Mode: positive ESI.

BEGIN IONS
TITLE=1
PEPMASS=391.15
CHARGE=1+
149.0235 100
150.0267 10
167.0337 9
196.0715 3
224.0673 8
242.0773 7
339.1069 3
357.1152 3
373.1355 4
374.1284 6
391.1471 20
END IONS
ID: Unknown. Observed at 2.5 min.

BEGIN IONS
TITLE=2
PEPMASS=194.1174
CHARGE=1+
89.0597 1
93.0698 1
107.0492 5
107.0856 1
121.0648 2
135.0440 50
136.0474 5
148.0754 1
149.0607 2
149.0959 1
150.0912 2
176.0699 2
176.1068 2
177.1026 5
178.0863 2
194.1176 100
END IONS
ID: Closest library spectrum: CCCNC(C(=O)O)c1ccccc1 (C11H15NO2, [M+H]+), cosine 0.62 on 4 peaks; too weak to name it. Observed at 2.6 min.

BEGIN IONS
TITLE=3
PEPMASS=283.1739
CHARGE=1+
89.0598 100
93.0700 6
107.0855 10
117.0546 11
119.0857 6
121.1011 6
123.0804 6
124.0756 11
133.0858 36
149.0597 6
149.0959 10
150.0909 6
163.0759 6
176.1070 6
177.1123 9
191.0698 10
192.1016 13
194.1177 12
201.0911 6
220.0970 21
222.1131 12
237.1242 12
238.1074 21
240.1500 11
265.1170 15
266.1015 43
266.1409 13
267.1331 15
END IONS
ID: Low-mass fragments fit 121.1011 C9H13+, 119.0857 C9H11+, 107.0855 C8H11+, 93.0700 C7H9+, 89.0598 C4H9O2+. Observed at 2.7 min.

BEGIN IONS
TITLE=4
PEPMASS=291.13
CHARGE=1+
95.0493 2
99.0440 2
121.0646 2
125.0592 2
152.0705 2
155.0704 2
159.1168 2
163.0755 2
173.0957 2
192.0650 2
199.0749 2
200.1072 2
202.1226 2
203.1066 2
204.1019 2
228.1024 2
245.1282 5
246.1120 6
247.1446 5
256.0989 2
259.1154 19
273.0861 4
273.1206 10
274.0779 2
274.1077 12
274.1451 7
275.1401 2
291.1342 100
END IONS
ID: No annotation. Observed at 2.7 min.

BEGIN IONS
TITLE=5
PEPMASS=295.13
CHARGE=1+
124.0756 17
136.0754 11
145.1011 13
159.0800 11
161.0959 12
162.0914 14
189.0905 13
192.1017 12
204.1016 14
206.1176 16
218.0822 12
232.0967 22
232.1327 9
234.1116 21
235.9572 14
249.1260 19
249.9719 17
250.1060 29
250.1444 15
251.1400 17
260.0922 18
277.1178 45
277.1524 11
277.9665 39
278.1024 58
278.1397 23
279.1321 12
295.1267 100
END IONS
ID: Likely calcium adduct ion: CaC11H24N2O3Na+. Observed at 2.6 min.

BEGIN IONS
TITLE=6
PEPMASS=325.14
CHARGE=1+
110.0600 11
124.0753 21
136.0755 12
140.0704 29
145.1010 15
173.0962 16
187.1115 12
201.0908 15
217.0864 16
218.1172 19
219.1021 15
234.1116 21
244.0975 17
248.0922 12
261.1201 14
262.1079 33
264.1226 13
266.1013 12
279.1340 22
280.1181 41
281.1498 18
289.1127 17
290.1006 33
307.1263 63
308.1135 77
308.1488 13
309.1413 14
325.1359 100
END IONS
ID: Low-mass fragments fit 145.1010 C11H13+. Observed at 2.7 min.

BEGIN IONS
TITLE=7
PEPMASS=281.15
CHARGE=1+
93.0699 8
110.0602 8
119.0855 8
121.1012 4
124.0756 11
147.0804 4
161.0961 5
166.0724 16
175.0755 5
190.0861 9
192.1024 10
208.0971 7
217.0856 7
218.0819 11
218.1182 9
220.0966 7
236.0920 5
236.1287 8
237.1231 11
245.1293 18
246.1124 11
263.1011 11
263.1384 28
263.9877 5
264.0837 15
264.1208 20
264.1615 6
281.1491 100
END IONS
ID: Low-mass fragments fit 121.1012 C9H13+, 119.0855 C9H11+, 93.0699 C7H9+. Observed at 2.6 min.

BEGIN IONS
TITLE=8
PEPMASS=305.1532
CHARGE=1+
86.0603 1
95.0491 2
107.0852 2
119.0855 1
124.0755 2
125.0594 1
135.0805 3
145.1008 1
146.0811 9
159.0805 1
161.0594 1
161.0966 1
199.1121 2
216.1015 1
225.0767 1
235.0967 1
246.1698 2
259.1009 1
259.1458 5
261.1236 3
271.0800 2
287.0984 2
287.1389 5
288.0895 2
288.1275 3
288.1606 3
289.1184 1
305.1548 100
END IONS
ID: Low-mass fragments fit 146.0811 C6H12NO3+, 145.1008 C11H13+, 119.0855 C9H11+, 107.0852 C8H11+, 86.0603 C4H8NO+. Observed at 2.6 min.

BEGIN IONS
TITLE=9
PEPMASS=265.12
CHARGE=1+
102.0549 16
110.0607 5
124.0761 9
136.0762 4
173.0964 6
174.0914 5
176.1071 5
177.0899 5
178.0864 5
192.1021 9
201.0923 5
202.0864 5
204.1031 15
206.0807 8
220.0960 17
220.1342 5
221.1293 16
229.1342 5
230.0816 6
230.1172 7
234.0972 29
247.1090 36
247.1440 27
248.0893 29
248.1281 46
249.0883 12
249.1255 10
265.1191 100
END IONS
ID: Likely calcium adduct ion: CaC10H22N2O2Na+. Observed at 2.5 min.

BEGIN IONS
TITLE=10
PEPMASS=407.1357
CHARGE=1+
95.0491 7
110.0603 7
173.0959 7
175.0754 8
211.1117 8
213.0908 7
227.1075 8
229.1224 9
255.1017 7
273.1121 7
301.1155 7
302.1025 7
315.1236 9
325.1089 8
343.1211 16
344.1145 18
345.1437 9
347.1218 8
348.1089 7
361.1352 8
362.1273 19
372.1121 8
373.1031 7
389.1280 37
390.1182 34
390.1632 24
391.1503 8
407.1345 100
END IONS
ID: No confident match or formula. Observed at 2.7 min.

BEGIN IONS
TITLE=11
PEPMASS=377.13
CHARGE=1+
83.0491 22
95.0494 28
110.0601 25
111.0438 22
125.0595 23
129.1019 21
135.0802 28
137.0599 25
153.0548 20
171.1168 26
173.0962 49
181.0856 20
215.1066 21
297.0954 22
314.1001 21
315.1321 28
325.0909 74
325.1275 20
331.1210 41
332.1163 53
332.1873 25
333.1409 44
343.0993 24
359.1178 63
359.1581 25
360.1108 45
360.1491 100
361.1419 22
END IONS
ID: Low-mass fragments fit 171.1168 C13H15+. Observed at 2.7 min.

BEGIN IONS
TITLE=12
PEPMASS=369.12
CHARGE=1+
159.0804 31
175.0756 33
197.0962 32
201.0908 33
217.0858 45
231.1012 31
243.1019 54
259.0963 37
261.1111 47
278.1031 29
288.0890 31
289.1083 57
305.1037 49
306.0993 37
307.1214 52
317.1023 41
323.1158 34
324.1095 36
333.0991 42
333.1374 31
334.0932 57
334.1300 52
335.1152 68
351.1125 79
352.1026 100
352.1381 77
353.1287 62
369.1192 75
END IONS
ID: Likely metal adduct ion. Observed at 2.6 min.

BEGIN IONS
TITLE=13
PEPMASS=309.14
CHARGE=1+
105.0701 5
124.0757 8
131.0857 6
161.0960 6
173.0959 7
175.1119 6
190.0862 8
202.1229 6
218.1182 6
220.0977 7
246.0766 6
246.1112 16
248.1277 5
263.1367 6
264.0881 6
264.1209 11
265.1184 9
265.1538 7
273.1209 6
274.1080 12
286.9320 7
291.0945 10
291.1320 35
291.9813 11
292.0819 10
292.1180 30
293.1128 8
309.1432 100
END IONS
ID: Likely calcium adduct ion: CaC12H29O4S+. Observed at 2.6 min.

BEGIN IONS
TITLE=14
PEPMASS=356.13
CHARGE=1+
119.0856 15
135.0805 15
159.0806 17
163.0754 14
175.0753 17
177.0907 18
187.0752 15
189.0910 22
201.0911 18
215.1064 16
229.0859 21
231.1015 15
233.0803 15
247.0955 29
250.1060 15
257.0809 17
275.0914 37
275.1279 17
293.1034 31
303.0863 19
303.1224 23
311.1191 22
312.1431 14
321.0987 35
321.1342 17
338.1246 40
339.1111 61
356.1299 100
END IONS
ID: Likely metal adduct ion. Observed at 2.7 min.

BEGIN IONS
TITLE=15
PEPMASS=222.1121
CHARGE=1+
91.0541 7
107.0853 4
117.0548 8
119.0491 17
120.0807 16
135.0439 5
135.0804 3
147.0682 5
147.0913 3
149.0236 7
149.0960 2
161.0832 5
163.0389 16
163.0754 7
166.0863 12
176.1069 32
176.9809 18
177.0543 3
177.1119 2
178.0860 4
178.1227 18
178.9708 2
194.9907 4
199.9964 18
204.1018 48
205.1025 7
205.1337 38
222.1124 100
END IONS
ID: Low-mass fragments fit 147.0913 C9H11N2+, 120.0807 C8H10N+, 117.0548 C5H9O3+, 107.0853 C8H11+, 91.0541 C7H7+. Observed at 2.5 min.

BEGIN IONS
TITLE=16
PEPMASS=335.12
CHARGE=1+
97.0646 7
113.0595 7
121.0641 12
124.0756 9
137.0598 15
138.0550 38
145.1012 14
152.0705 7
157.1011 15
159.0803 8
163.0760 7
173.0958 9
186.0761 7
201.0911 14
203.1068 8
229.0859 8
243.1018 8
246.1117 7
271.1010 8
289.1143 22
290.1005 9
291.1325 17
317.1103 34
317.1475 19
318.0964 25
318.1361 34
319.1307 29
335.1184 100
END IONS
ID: Low-mass fragments fit 157.1011 C12H13+, 145.1012 C11H13+. Observed at 2.6 min.

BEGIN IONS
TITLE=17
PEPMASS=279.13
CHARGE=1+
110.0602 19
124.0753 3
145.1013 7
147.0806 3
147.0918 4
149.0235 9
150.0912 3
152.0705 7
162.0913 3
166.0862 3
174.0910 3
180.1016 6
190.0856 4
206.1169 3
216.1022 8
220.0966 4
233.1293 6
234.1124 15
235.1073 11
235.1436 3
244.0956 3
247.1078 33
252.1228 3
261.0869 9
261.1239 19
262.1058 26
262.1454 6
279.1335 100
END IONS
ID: No confident match or formula. Observed at 2.6 min.

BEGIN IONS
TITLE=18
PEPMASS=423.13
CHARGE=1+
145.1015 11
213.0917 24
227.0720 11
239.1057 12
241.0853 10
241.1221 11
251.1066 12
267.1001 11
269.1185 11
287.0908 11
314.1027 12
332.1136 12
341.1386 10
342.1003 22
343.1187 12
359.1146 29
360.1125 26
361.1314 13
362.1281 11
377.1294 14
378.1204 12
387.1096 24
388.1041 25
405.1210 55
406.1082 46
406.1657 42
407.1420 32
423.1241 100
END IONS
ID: Low-mass fragments fit 145.1015 C11H13+. Observed at 2.6 min.

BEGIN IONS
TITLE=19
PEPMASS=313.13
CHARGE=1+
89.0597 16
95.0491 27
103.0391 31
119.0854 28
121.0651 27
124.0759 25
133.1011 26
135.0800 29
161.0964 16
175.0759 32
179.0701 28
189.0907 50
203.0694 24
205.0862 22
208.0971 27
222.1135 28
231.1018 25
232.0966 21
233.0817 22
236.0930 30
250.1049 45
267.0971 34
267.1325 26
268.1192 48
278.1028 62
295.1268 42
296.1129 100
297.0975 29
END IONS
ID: Low-mass fragments fit 133.1011 C10H13+, 119.0854 C9H11+, 103.0391 C4H7O3+, 89.0597 C4H9O2+. Observed at 2.5 min.

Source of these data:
Source given for the study: environmental samples
MS platform: Q Exactive
Preparation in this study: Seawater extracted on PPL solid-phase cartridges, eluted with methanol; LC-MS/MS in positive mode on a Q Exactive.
Method: positive mode
Material: seawater dissolved organic matter
Extract: PPL solid-phase extraction
Project: Marine DOM Hawaii K-Bay Survey
Accession: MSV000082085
